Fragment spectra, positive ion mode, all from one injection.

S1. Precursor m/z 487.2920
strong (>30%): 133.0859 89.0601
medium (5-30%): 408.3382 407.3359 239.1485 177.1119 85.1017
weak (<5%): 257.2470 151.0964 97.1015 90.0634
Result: [M+H]+ of C22H46O9S; a weak lead is C12-alkyl-5-ethoxy-sulfate, CCCCCCCCCCCCOCCOCCOCCOCCOCCOS(=O)(=O)O or something close to it. Likely class: Organic sulfuric acids and derivatives. Eluted at 322 s.
Fragment ions: 85.1017 C6H13+ | 89.0601 C4H9O2+ | 97.1015 C7H13+ | 133.0859 C6H13O3+ | 151.0964 C6H15O4+ | 177.1119 C8H17O4+ | 239.1485 C10H23O6+ | 257.2470 C16H33O2+ | 407.3359 C22H47O6+ loss of SO3
Ranked candidates for C22H46O9S [M+H]+: C12-alkyl-5-ethoxy-sulfate, CCCCCCCCCCCCOCCOCCOCCOCCOCCOS(=O)(=O)O (0.62) | something else (0.38)

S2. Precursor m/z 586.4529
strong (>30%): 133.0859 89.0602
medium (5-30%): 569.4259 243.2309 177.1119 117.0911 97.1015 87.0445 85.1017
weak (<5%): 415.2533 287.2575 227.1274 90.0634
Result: [M+NH4]+ of C29H60O10; a weak lead is CCCCCCCCCCCOCCOCCOCCOCCOCCOCCOCCOCCOCCO or something close to it. Likely class: Organooxygen compounds. Eluted at 322 s.
Fragment ions: 85.1017 C6H13+ | 87.0445 C4H7O2+ | 89.0602 C4H9O2+ | 97.1015 C7H13+ | 117.0911 C6H13O2+ | 133.0859 C6H13O3+ | 177.1119 C8H17O4+ | 227.1274 C12H19O4+ | 287.2575 C17H35O3+ | 415.2533 C18H39O10+ | 569.4259 C29H61O10+ loss of NH3
Ranked candidates for C29H60O10 [M+NH4]+: CCCCCCCCCCCOCCOCCOCCOCCOCCOCCOCCOCCOCCO (0.60) | something else (0.40)

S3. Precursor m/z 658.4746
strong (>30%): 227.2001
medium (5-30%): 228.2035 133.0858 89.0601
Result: [M+NH4]+ of C32H64O12; a weak lead is CCCCCCCCCCCC(=O)OCCOCCOCCOCCOCCOCCOCCOCCOCCOCCO or something close to it. Likely class: Fatty Acyls. Eluted at 322 s.
Fragment ions: 89.0601 C4H9O2+ | 133.0858 C6H13O3+ | 227.2001 C14H27O2+
Ranked candidates for C32H64O12 [M+NH4]+: CCCCCCCCCCCC(=O)OCCOCCOCCOCCOCCOCCOCCOCCOCCOCCO (0.69) | something else (0.31)

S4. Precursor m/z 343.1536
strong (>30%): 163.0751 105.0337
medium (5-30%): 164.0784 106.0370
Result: [M+H]+ of C20H22O5; best candidate, uncertain: Di(propylene glycol) dibenzoate, CC(COCC(C)OC(=O)c1ccccc1)OC(=O)c1ccccc1. Likely class: Benzene and substituted derivatives. Eluted at 323 s.
Fragment ions: 105.0337 C7H5O+ | 163.0751 C10H11O2+
Ranked candidates for C20H22O5 [M+H]+: Di(propylene glycol) dibenzoate, CC(COCC(C)OC(=O)c1ccccc1)OC(=O)c1ccccc1 (0.61) | 2-(2-benzoyloxypropoxy)propyl benzoate, CC(COC(=O)c1ccccc1)OCC(C)OC(=O)c1ccccc1 (0.11) | 3-(3-benzoyloxypropoxy)propyl benzoate, O=C(OCCCOCCCOC(=O)c1ccccc1)c1ccccc1 (0.10) | 2-(1-benzoyloxypropan-2-yloxy)propyl benzoate, CC(COC(=O)c1ccccc1)OC(C)COC(=O)c1ccccc1 (0.09) | something else (0.09)

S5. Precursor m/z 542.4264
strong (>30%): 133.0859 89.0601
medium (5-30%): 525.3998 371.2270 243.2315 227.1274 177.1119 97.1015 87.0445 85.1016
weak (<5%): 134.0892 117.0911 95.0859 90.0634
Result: [M+NH4]+ of C27H56O9; a weak lead is CCCCCCCCCCCOCCOCCOCCOCCOCCOCCOCCOCCO or something close to it. Likely class: Organooxygen compounds. Eluted at 323 s.
Fragment ions: 85.1016 C6H13+ | 87.0445 C4H7O2+ | 89.0601 C4H9O2+ | 95.0859 C7H11+ | 97.1015 C7H13+ | 117.0911 C6H13O2+ | 133.0859 C6H13O3+ | 177.1119 C8H17O4+ | 227.1274 C12H19O4+ | 243.2315 C15H31O2+ | 371.2270 C16H35O9+ | 525.3998 C27H57O9+ loss of NH3
Ranked candidates for C27H56O9 [M+NH4]+: CCCCCCCCCCCOCCOCCOCCOCCOCCOCCOCCOCCO (0.43) | something else (0.57)

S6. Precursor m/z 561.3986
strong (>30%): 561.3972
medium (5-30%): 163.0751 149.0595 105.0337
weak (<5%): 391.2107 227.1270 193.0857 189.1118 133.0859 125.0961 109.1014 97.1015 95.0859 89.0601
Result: C28H58NaO9+; most likely C28H58O9 as [M+Na]+. No structure assigned. Likely class: Organooxygen compounds. This ion alone may not settle the call. Eluted at 323 s.
Fragment ions: 89.0601 C4H9O2+ | 95.0859 C7H11+ | 97.1015 C7H13+ | 105.0337 C7H5O+ | 109.1014 C8H13+ | 125.0961 C8H13O+ | 133.0859 C6H13O3+ | 149.0595 C9H9O2+ | 163.0751 C10H11O2+ | 189.1118 C9H17O4+ | 193.0857 C11H13O3+ | 561.3972 C28H58NaO9+ (precursor)

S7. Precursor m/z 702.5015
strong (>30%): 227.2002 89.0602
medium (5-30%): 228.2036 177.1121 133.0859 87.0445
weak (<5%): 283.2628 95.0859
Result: [M+NH4]+ of C34H68O13; probably CCCCCCCCCCCC(=O)OCCOCCOCCOCCOCCOCCOCCOCCOCCOCCOCCO or a near isomer. Likely class: Fatty Acyls. Eluted at 323 s.
Fragment ions: 87.0445 C4H7O2+ | 89.0602 C4H9O2+ | 95.0859 C7H11+ | 133.0859 C6H13O3+ | 177.1121 C8H17O4+ | 227.2002 C14H27O2+ | 283.2628 C18H35O2+
Ranked candidates for C34H68O13 [M+NH4]+: CCCCCCCCCCCC(=O)OCCOCCOCCOCCOCCOCCOCCOCCOCCOCCOCCO (0.72) | something else (0.28)

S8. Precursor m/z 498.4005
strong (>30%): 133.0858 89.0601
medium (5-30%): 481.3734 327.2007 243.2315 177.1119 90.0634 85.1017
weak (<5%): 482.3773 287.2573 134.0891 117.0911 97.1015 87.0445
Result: [M+NH4]+ of C25H52O8; a weak lead is CCCCCCCCCCCOCCOCCOCCOCCOCCOCCOCCO or something close to it. Likely class: Organooxygen compounds. Eluted at 324 s.
Fragment ions: 85.1017 C6H13+ | 87.0445 C4H7O2+ | 89.0601 C4H9O2+ | 97.1015 C7H13+ | 117.0911 C6H13O2+ | 133.0858 C6H13O3+ | 177.1119 C8H17O4+ | 243.2315 C15H31O2+ | 327.2007 C14H31O8+ | 481.3734 C25H53O8+ loss of NH3
Ranked candidates for C25H52O8 [M+NH4]+: CCCCCCCCCCCOCCOCCOCCOCCOCCOCCOCCO (0.56) | something else (0.44)

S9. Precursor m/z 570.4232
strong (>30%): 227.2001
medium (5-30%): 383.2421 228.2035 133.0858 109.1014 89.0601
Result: [M+NH4]+ of C28H56O10; probably CCCCCCCCCCCC(=O)OCCOCCOCCOCCOCCOCCOCCOCCO or a near isomer. Likely class: Fatty Acyls. Eluted at 324 s.
Fragment ions: 89.0601 C4H9O2+ | 109.1014 C8H13+ | 133.0858 C6H13O3+ | 227.2001 C14H27O2+
Ranked candidates for C28H56O10 [M+NH4]+: CCCCCCCCCCCC(=O)OCCOCCOCCOCCOCCOCCOCCOCCO (0.75) | something else (0.25)

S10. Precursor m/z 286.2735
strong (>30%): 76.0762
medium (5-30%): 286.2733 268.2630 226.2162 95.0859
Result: [M+H]+ of C17H35NO2; a weak lead is N-(2-hydroxypropyl)tetradecanamide, CCCCCCCCCCCCCC(=O)NCC(C)O or something close to it. Likely class: Fatty Acyls. Eluted at 324 s.
Fragment ions: 76.0762 C3H10NO+ | 95.0859 C7H11+ | 226.2162 C14H28NO+ loss of C3H8O | 268.2630 C17H34NO+ loss of H2O | 286.2733 C17H36NO2+ (precursor)
Ranked candidates for C17H35NO2 [M+H]+: N-(2-hydroxypropyl)tetradecanamide, CCCCCCCCCCCCCC(=O)NCC(C)O (0.63) | something else (0.37)

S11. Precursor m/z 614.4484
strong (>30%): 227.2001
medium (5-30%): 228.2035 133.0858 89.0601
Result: [M+NH4]+ of C30H60O11; a weak lead is CCCCCCCCCCCC(=O)OCCOCCOCCOCCOCCOCCOCCOCCOCCO or something close to it. Likely class: Fatty Acyls. Eluted at 324 s.
Fragment ions: 89.0601 C4H9O2+ | 133.0858 C6H13O3+ | 227.2001 C14H27O2+
Ranked candidates for C30H60O11 [M+NH4]+: CCCCCCCCCCCC(=O)OCCOCCOCCOCCOCCOCCOCCOCCOCCO (0.61) | something else (0.39)

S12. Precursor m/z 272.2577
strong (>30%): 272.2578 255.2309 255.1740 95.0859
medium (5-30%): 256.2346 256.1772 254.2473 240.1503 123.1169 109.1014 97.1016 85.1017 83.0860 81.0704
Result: The ion is C16H34NO2+. This scan alone may not settle the call. Eluted at 325 s.

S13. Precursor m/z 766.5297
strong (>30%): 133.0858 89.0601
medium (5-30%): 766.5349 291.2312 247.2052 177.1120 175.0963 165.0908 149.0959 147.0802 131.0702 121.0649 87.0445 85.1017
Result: [M+NH4]+ of C39H72O13; a weak lead is CCCCCCCCCc1ccc(OCCOCCOCCOCCOCCOCCOCCOCCOCCOCCOCCOCCO)cc1 or something close to it. Eluted at 325 s.
Fragment ions: 85.1017 C6H13+ | 87.0445 C4H7O2+ | 89.0601 C4H9O2+ | 121.0649 C8H9O+ | 131.0702 C6H11O3+ | 133.0858 C6H13O3+ | 147.0802 C10H11O+ | 149.0959 C10H13O+ | 165.0908 C10H13O2+ | 175.0963 C8H15O4+ | 177.1120 C8H17O4+ | 247.2052 C17H27O+ | 291.2312 C19H31O2+ | 766.5349 C39H76NO13+ (precursor)
Ranked candidates for C39H72O13 [M+NH4]+: CCCCCCCCCc1ccc(OCCOCCOCCOCCOCCOCCOCCOCCOCCOCCOCCOCCO)cc1 (0.33) | CCCCCCC(C)(C)c1ccc(OCCOCCOCCOCCOCCOCCOCCOCCOCCOCCOCCOCCO)cc1 (0.04) | something else (0.63)

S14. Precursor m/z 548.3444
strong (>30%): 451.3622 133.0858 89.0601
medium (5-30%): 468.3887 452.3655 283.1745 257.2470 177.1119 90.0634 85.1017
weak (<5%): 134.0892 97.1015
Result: [M+NH4]+ of C24H50O10S; a weak lead is CCCCCCCCCCCCOCCOCCOCCOCCOCCOCCOS(=O)(=O)O or something close to it. Likely class: Organic sulfuric acids and derivatives. Eluted at 325 s.
Fragment ions: 85.1017 C6H13+ | 89.0601 C4H9O2+ | 97.1015 C7H13+ | 133.0858 C6H13O3+ | 177.1119 C8H17O4+ | 257.2470 C16H33O2+ | 283.1745 C12H27O7+ | 451.3622 C24H51O7+ loss of H3NO3S
Ranked candidates for C24H50O10S [M+NH4]+: CCCCCCCCCCCCOCCOCCOCCOCCOCCOCCOS(=O)(=O)O (0.70) | something else (0.30)

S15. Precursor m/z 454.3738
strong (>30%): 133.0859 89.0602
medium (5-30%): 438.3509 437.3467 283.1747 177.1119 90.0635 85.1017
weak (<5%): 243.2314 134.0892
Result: [M+NH4]+ of C23H48O7; a weak lead is CCCCCCCCCCCOCCOCCOCCOCCOCCOCCO or something close to it. Likely class: Organooxygen compounds. Eluted at 325 s.
Fragment ions: 85.1017 C6H13+ | 89.0602 C4H9O2+ | 133.0859 C6H13O3+ | 177.1119 C8H17O4+ | 243.2314 C15H31O2+ | 283.1747 C12H27O7+ | 437.3467 C23H49O7+ loss of NH3
Ranked candidates for C23H48O7 [M+NH4]+: CCCCCCCCCCCOCCOCCOCCOCCOCCOCCO (0.66) | something else (0.34)

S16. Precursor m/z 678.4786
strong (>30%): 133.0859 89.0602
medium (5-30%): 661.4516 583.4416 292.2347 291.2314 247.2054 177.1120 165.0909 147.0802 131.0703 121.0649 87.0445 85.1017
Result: [M+NH4]+ of C35H64O11; a weak lead is CCCCCCCCCc1ccc(OCCOCCOCCOCCOCCOCCOCCOCCOCCOCCO)cc1 or something close to it. Likely class: Phenol ethers. Eluted at 325 s.
Fragment ions: 85.1017 C6H13+ | 87.0445 C4H7O2+ | 89.0602 C4H9O2+ | 121.0649 C8H9O+ | 131.0703 C6H11O3+ | 133.0859 C6H13O3+ | 147.0802 C10H11O+ | 165.0909 C10H13O2+ | 177.1120 C8H17O4+ | 247.2054 C17H27O+ | 291.2314 C19H31O2+ | 583.4416 C30H63O10+ loss of C5H5NO | 661.4516 C35H65O11+ loss of NH3
Ranked candidates for C35H64O11 [M+NH4]+: CCCCCCCCCc1ccc(OCCOCCOCCOCCOCCOCCOCCOCCOCCOCCO)cc1 (0.18) | CCCCCCC(C)(C)c1ccc(OCCOCCOCCOCCOCCOCCOCCOCCOCCOCCO)cc1 (0.14) | CC(C)CC(C)CC(C)c1ccc(OCCOCCOCCOCCOCCOCCOCCOCCOCCOCCO)cc1 (0.06) | something else (0.62)

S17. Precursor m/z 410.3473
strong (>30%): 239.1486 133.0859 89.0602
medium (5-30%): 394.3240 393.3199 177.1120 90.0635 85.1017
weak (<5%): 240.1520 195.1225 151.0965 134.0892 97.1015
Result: [M+NH4]+ of C21H44O6; a weak lead is 2-[2-[2-[2-(2-undecoxyethoxy)ethoxy]ethoxy]ethoxy]ethanol, CCCCCCCCCCCOCCOCCOCCOCCOCCO or something close to it. Likely class: Organooxygen compounds. Eluted at 325 s.
Fragment ions: 85.1017 C6H13+ | 97.1015 C7H13+ | 151.0965 C6H15O4+ | 195.1225 C8H19O5+ | 239.1486 C10H23O6+
Ranked candidates for C21H44O6 [M+NH4]+: 2-[2-[2-[2-(2-undecoxyethoxy)ethoxy]ethoxy]ethoxy]ethanol, CCCCCCCCCCCOCCOCCOCCOCCOCCO (0.65) | CC(C)CCCCCCCCOCCOCCOCCOCCOCCO (0.05) | something else (0.30)

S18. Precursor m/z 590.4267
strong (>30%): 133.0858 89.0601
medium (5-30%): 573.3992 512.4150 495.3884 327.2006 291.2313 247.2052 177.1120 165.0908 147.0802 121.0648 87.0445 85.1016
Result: [M+NH4]+ of C31H56O9; a weak lead is CCCCCCCCCc1ccc(OCCOCCOCCOCCOCCOCCOCCOCCO)cc1 or something close to it. Likely class: Phenol ethers. Eluted at 326 s.
Fragment ions: 85.1016 C6H13+ | 87.0445 C4H7O2+ | 121.0648 C8H9O+ | 147.0802 C10H11O+ | 165.0908 C10H13O2+ | 247.2052 C17H27O+ | 291.2313 C19H31O2+ | 327.2006 C14H31O8+ | 495.3884 C26H55O8+ loss of C5H5NO | 573.3992 C31H57O9+ loss of NH3
Ranked candidates for C31H56O9 [M+NH4]+: CCCCCCCCCc1ccc(OCCOCCOCCOCCOCCOCCOCCOCCO)cc1 (0.34) | CCCCCCCCCc1ccccc1OCCOCCOCCOCCOCCOCCOCCOCCO (0.07) | CCCCCCC(C)(C)c1ccc(OCCOCCOCCOCCOCCOCCOCCOCCO)cc1 (0.04) | something else (0.55)

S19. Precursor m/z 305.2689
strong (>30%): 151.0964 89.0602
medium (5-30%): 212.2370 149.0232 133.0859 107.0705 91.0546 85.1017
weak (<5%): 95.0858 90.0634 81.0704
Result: [M+H]+ of C17H36O4; a weak lead is 2-[2-(2-undecoxyethoxy)ethoxy]ethanol, CCCCCCCCCCCOCCOCCOCCO or something close to it. Likely class: Organooxygen compounds. Eluted at 326 s.
Fragment ions: 81.0704 C6H9+ | 85.1017 C6H13+ | 91.0546 C7H7+ | 95.0858 C7H11+ | 107.0705 C4H11O3+ | 151.0964 C6H15O4+
Ranked candidates for C17H36O4 [M+H]+: 2-[2-(2-undecoxyethoxy)ethoxy]ethanol, CCCCCCCCCCCOCCOCCOCCO (0.69) | 2-[2-[2-(8-methyldecoxy)ethoxy]ethoxy]ethanol, CCC(C)CCCCCCCOCCOCCOCCO (0.03) | something else (0.28)

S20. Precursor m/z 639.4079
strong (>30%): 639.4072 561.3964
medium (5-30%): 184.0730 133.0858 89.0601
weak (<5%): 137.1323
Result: The ion is C33H60NaO10+. This ion alone may not settle the call. Eluted at 327 s.

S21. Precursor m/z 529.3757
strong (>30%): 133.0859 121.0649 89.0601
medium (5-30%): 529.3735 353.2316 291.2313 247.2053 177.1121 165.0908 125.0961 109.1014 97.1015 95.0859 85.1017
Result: C29H53O8+; most likely C29H52O8 as [M+H]+. No structure assigned. Eluted at 327 s.
Fragment ions: 85.1017 C6H13+ | 95.0859 C7H11+ | 97.1015 C7H13+ | 109.1014 C8H13+ | 121.0649 C8H9O+ | 125.0961 C8H13O+ | 165.0908 C10H13O2+ | 247.2053 C17H27O+ | 291.2313 C19H31O2+ | 353.2316 C20H33O5+ | 529.3735 C29H53O8+ (precursor)
Ranked candidates for C29H52O8 [M+H]+: CCCCCCCCCc1ccc(OCCOCCOCCOCCOCCOCCOCCO)cc1 (0.22) | CCCCCCC(C)(C)c1ccc(OCCOCCOCCOCCOCCOCCOCCO)cc1 (0.15) | something else (0.63)

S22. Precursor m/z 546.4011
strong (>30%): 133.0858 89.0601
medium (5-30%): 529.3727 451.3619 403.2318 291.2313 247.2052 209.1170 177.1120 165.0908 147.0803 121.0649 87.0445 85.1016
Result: [M+NH4]+ of C29H52O8; a weak lead is CCCCCCCCCc1ccc(OCCOCCOCCOCCOCCOCCOCCO)cc1 or something close to it. Likely class: Benzene and substituted derivatives. Eluted at 328 s.
Fragment ions: 85.1016 C6H13+ | 87.0445 C4H7O2+ | 121.0649 C8H9O+ | 147.0803 C10H11O+ | 165.0908 C10H13O2+ | 209.1170 C12H17O3+ | 247.2052 C17H27O+ | 291.2313 C19H31O2+ | 403.2318 C20H35O8+ | 451.3619 C24H51O7+ loss of C5H5NO | 529.3727 C29H53O8+ loss of NH3
Ranked candidates for C29H52O8 [M+NH4]+: CCCCCCCCCc1ccc(OCCOCCOCCOCCOCCOCCOCCO)cc1 (0.22) | CCCCCCC(C)(C)c1ccc(OCCOCCOCCOCCOCCOCCOCCO)cc1 (0.18) | something else (0.60)

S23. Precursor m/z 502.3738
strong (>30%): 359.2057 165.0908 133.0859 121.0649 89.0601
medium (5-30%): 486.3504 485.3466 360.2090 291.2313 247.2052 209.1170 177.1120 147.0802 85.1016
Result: [M+NH4]+ of C27H48O7; a weak lead is CCCCCCCCCc1ccc(OCCOCCOCCOCCOCCOCCO)cc1 or something close to it. Likely class: Benzene and substituted derivatives. Eluted at 328 s.
Fragment ions: 85.1016 C6H13+ | 121.0649 C8H9O+ | 147.0802 C10H11O+ | 165.0908 C10H13O2+ | 209.1170 C12H17O3+ | 247.2052 C17H27O+ | 359.2057 C18H31O7+ | 485.3466 C27H49O7+ loss of NH3
Ranked candidates for C27H48O7 [M+NH4]+: CCCCCCC(C)(C)c1ccc(OCCOCCOCCOCCOCCOCCO)cc1 (0.21) | CCCCCCCCCc1ccc(OCCOCCOCCOCCOCCOCCO)cc1 (0.14) | something else (0.65)

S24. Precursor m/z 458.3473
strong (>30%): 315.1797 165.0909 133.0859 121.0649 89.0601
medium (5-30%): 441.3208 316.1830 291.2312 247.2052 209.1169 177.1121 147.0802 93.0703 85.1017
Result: [M+NH4]+ of C25H44O6; a weak lead is CCCCCCCCCc1ccc(OCCOCCOCCOCCOCCO)cc1 or something close to it. Likely class: Benzene and substituted derivatives. Eluted at 328 s.
Fragment ions: 85.1017 C6H13+ | 93.0703 C7H9+ | 121.0649 C8H9O+ | 147.0802 C10H11O+ | 165.0909 C10H13O2+ | 209.1169 C12H17O3+ | 247.2052 C17H27O+ | 315.1797 C16H27O6+ | 441.3208 C25H45O6+ loss of NH3
Ranked candidates for C25H44O6 [M+NH4]+: CCCCCCC(C)(C)c1ccc(OCCOCCOCCOCCOCCO)cc1 (0.28) | CCCCCCCCCc1ccc(OCCOCCOCCOCCOCCO)cc1 (0.14) | something else (0.58)

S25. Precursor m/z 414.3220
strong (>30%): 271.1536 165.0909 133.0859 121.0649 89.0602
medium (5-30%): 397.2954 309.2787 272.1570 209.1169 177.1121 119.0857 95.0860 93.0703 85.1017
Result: C23H44NO5+; most likely C23H40O5 as [M+NH4]+. No structure assigned. Eluted at 329 s.
Fragment ions: 85.1017 C6H13+ | 93.0703 C7H9+ | 95.0860 C7H11+ | 119.0857 C9H11+ | 121.0649 C8H9O+ | 165.0909 C10H13O2+ | 209.1169 C12H17O3+ | 271.1536 C14H23O5+ | 309.2787 C20H37O2+ | 397.2954 C23H41O5+ loss of NH3
Ranked candidates for C23H40O5 [M+NH4]+: CCCCCCC(C)(C)c1ccc(OCCOCCOCCOCCO)cc1 (0.30) | something else (0.70)

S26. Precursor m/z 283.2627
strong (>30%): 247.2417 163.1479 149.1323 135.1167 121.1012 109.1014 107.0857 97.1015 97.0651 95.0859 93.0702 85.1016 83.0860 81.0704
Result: C18H35O2+; most likely C18H34O2 as [M+H]+. No structure assigned. Likely class: Fatty Acyls. Eluted at 329 s.
Fragment ions: 81.0704 C6H9+ | 83.0860 C6H11+ | 85.1016 C6H13+ | 93.0702 C7H9+ | 95.0859 C7H11+ | 97.0651 C6H9O+ | 97.1015 C7H13+ | 107.0857 C8H11+ | 109.1014 C8H13+ | 121.1012 C9H13+ | 135.1167 C10H15+ | 149.1323 C11H17+ | 247.2417 C18H31+ loss of 2 H2O

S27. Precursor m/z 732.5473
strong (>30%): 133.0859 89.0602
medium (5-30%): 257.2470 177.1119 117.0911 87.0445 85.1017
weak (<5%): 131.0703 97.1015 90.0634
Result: [M+NH4]+ of C36H74O13; a weak lead is CCCCCCCCCCCCOCCOCCOCCOCCOCCOCCOCCOCCOCCOCCOCCOCCO or something close to it. Likely class: Organooxygen compounds. Eluted at 329 s.
Fragment ions: 85.1017 C6H13+ | 87.0445 C4H7O2+ | 89.0602 C4H9O2+ | 97.1015 C7H13+ | 117.0911 C6H13O2+ | 131.0703 C6H11O3+ | 133.0859 C6H13O3+ | 177.1119 C8H17O4+ | 257.2470 C16H33O2+
Ranked candidates for C36H74O13 [M+NH4]+: CCCCCCCCCCCCOCCOCCOCCOCCOCCOCCOCCOCCOCCOCCOCCOCCO (0.54) | something else (0.46)

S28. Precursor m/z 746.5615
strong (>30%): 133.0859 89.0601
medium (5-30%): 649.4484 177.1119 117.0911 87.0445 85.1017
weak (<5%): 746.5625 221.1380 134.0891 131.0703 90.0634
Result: [M+NH4]+ of C37H76O13; a weak lead is CCCCCCCCCCCCCOCCOCCOCCOCCOCCOCCOCCOCCOCCOCCOCCOCCO or something close to it. Eluted at 330 s.
Fragment ions: 85.1017 C6H13+ | 87.0445 C4H7O2+ | 89.0601 C4H9O2+ | 117.0911 C6H13O2+ | 131.0703 C6H11O3+ | 133.0859 C6H13O3+ | 177.1119 C8H17O4+ | 221.1380 C10H21O5+ | 746.5625 C37H80NO13+ (precursor)
Ranked candidates for C37H76O13 [M+NH4]+: CCCCCCCCCCCCCOCCOCCOCCOCCOCCOCCOCCOCCOCCOCCOCCOCCO (0.37) | CC(C)CCCCCCCCCCOCCOCCOCCOCCOCCOCCOCCOCCOCCOCCOCCOCCO (0.04) | something else (0.59)

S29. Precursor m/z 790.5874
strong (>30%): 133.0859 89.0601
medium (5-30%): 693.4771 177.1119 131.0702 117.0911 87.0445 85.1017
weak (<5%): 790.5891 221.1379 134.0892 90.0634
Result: C39H84NO14+; most likely C39H80O14 as [M+NH4]+. No structure assigned. Eluted at 330 s.
Fragment ions: 85.1017 C6H13+ | 87.0445 C4H7O2+ | 89.0601 C4H9O2+ | 117.0911 C6H13O2+ | 131.0702 C6H11O3+ | 133.0859 C6H13O3+ | 177.1119 C8H17O4+ | 221.1379 C10H21O5+ | 790.5891 C39H84NO14+ (precursor)
Ranked candidates for C39H80O14 [M+NH4]+: CCCCCCCCCCCCCOCCOCCOCCOCCOCCOCCOCCOCCOCCOCCOCCOCCOCCO (0.45) | CC(C)CCCCCCCCCCOCCOCCOCCOCCOCCOCCOCCOCCOCCOCCOCCOCCOCCO (0.05) | something else (0.50)

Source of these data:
Source given for the study: environmental samples
Instrument: Q Exactive
Material: surface swab
Extract: 50% ethanol swab
Setting: roommates apartment
Title: MS Human Habitat Group 4
